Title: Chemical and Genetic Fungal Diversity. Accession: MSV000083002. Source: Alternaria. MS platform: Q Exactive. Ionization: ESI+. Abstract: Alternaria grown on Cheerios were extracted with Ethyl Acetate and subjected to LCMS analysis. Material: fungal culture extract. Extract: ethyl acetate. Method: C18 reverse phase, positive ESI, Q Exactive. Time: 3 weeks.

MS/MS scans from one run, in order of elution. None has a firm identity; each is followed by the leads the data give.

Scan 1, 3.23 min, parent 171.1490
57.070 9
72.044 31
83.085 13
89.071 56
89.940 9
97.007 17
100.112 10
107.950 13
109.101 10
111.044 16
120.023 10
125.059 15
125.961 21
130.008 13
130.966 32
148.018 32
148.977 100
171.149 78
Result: Composition C9H19N2O+; not identified further. This scan alone may not settle the call. Much of the strong signal is not assigned to this ion.

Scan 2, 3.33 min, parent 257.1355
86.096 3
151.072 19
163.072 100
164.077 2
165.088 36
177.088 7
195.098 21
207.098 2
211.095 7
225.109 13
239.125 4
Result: Tentative formulas, best first: C11H22NaO5+ 0.10. Mass differences fit CH4O to 225.109.

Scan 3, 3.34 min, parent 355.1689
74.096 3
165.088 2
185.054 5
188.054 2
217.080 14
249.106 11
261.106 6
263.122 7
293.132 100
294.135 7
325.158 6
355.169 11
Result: Tentative composition C12H24N6NaO5+. Estimated probability 0.67.
Peak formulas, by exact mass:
- 217.080 = C6H11N5O4+•
- 249.106 = C8H14N6NaO2+ (loss of C4H10O3)
- 263.122 = C9H16N6NaO2+ (loss of C3H8O3)
- 293.132 = C10H18N6NaO3+ (loss of C2H6O2)
- 325.158 = C11H22N6NaO4+ (loss of CH2O)
- 355.169 = precursor
Chance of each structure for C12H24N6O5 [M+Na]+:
- COCN(COC)c1nc(NCO)nc(N(COC)COC)n1: 0.20
- COCNc1nc(N(CO)COC)nc(N(COC)COC)n1: 0.15
- none of these: 0.65

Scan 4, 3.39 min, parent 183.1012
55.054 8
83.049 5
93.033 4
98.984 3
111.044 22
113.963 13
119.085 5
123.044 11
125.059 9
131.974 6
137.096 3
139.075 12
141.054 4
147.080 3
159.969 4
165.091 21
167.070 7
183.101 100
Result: Ion C10H15O3+, likely [M+H]+ of C10H14O3; structure open. Estimated probability 0.88.
Peak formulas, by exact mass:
- 55.054 = C4H7+ (loss of C6H8O3)
- 83.049 = C5H7O+ (loss of C5H8O2)
- 93.033 = C6H5O+ (loss of C4H10O2)
- 111.044 = C6H7O2+ (loss of C4H8O)
- 119.085 = C9H11+ (loss of CH2O2 + H2O)
- 123.044 = C7H7O2+ (loss of C3H8O)
- 125.059 = C7H9O2+ (loss of C3H6O)
- 137.096 = C9H13O+ (loss of CH2O2)
- 139.075 = C8H11O2+ (loss of C2H4O)
- 141.054 = C7H9O3+ (loss of C3H6)
- 147.080 = C10H11O+ (loss of 2 H2O)
- 165.091 = C10H13O2+ (loss of H2O)
- 167.070 = C9H11O3+ (loss of CH4)
- 183.101 = precursor

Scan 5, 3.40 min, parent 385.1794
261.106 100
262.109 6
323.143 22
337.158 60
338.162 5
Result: Tentative composition C13H26N6NaO6+. Estimated probability 0.67.
Peak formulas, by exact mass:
- 261.106 = C8H15N5O5+•
- 323.143 = C11H20N6NaO4+ (loss of C2H6O2)
- 337.158 = C12H22N6NaO4+ (loss of CH4O2)
Chance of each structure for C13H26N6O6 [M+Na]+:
- COCN(COC)c1nc(N(CO)CO)nc(N(COC)COC)n1: 0.32
- COCN(CO)c1nc(N(CO)COC)nc(N(COC)COC)n1: 0.12
- none of these: 0.56

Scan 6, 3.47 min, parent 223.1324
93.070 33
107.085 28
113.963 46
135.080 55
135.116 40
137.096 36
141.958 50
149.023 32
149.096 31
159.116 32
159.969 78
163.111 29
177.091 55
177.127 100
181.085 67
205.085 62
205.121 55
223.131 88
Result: Ion C13H19O3+, likely [M+H]+ of C13H18O3; structure open. Estimated probability 0.72.
Peak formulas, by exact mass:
- 93.070 = C7H9+ (loss of C6H10O3)
- 107.085 = C8H11+ (loss of C5H8O3)
- 135.080 = C9H11O+ (loss of C4H8O2)
- 135.116 = C10H15+ (loss of C3H4O3)
- 137.096 = C9H13O+ (loss of C4H6O2)
- 149.096 = C10H13O+ (loss of C3H6O2)
- 159.116 = C12H15+ (loss of CH2O2 + H2O)
- 163.111 = C11H15O+ (loss of C2H4O2)
- 177.091 = C11H13O2+ (loss of C2H6O)
- 177.127 = C12H17O+ (loss of CH2O2)
- 181.085 = C10H13O3+ (loss of C3H6)
- 205.121 = C13H17O2+ (loss of H2O)
- 223.131 = precursor
Chance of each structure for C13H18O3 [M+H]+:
- 2-Hydroxyibuprofen, CC(C(=O)O)c1ccc(CC(C)(C)O)cc1: 0.08
- CC(C)=CC1(C)C2OC(=O)C1(C)C(=O)C2C: 0.03
- none of these: 0.89

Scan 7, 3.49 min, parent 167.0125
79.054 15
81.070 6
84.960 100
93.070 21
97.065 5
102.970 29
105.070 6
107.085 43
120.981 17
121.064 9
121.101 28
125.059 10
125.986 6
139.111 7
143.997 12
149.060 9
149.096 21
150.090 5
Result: Reads as inorganic or metal-containing ion. This scan alone may not settle the call. Estimated probability 0.78.

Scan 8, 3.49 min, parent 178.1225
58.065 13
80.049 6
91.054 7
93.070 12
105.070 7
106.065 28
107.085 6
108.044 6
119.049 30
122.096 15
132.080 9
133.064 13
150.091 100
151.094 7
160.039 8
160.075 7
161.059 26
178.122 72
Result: Ion C11H16NO+, likely [M+H]+ of C11H15NO; structure open. This scan alone may not settle the call. Estimated probability 0.76.
Peak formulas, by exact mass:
- 58.065 = C3H8N+ (loss of C8H8O)
- 80.049 = C5H6N+ (loss of C6H10O)
- 91.054 = C7H7+ (loss of C4H9NO)
- 93.070 = C7H9+ (loss of C4H7NO)
- 105.070 = C8H9+ (loss of C3H7NO)
- 106.065 = C7H8N+ (loss of C4H8O)
- 107.085 = C8H11+ (loss of C3H5NO)
- 108.044 = C6H6NO+ (loss of C5H10)
- 119.049 = C8H7O+ (loss of C3H9N)
- 122.096 = C8H12N+ (loss of C3H4O)
- 132.080 = C9H10N+ (loss of C2H6O)
- 133.064 = C9H9O+ (loss of C2H7N)
- 150.091 = C9H12NO+ (loss of C2H4)
- 178.122 = precursor

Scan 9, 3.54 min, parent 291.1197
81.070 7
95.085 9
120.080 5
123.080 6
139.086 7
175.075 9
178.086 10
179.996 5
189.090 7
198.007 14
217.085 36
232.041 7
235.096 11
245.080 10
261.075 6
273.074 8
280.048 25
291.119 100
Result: By mass alone: 139.086 C7H11N2O+, 123.080 C8H11O+, 120.080 C8H10N+, 95.085 C7H11+, 81.070 C6H9+.

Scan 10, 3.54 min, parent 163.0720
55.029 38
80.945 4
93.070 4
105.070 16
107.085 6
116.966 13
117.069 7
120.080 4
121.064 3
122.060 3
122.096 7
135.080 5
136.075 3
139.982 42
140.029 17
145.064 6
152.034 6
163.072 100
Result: By mass alone: 122.060 C7H8NO+, 121.064 C8H9O+, 107.085 C8H11+, 93.070 C7H9+, 55.029 C2H3N2+.

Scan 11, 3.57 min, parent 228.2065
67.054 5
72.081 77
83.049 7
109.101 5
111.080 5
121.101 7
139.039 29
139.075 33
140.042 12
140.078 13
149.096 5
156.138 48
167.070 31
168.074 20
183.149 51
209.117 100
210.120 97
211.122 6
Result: Composition C12H26N3O+; not identified further. This scan alone may not settle the call. Much of the strong signal is not assigned to this ion.

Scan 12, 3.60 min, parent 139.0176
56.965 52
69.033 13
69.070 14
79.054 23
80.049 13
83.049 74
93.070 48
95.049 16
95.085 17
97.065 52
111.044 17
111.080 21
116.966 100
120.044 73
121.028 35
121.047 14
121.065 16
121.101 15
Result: No annotation.

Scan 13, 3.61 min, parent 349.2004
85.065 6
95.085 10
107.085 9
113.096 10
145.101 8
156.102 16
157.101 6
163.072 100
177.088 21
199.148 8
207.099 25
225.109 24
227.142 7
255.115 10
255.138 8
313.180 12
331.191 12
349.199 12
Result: Ion C20H29O5+, likely [M+H]+ of C20H28O5; structure open. Much of the strong signal is not assigned to this ion.

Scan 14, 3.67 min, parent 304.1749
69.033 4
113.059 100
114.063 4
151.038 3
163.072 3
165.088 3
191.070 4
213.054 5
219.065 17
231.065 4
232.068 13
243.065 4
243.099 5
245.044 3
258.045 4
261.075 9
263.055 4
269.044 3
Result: Tentatively C=C(C)C(=O)OCCOCCOCCOC(=O)C(=C)C (C14H22O6, [M+NH4]+). Estimated probability 0.63.
Peak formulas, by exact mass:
- 113.059 = C6H9O2+ (loss of C8H17NO4)
Chance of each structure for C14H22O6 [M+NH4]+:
- C=C(C)C(=O)OCCOCCOCCOC(=O)C(=C)C: 0.63
- CC=CC(=O)OCCOCCOCCOC(=O)C=CC: 0.03
- none of these: 0.34

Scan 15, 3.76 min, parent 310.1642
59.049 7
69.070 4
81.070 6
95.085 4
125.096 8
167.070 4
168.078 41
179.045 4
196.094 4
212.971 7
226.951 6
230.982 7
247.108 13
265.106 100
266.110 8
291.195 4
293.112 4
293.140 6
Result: Ion C16H24NO5+, likely [M+NH4]+ of C16H20O5; structure open. Estimated probability 0.82.
Peak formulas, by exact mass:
- 59.049 = C3H7O+
- 81.070 = C6H9+
- 125.096 = C8H13O+ (loss of C8H11NO4)
- 167.070 = C9H11O3+ (loss of C7H13NO2)
- 168.078 = C9H12O3+•
- 265.106 = C14H17O5+ (loss of C2H7N)
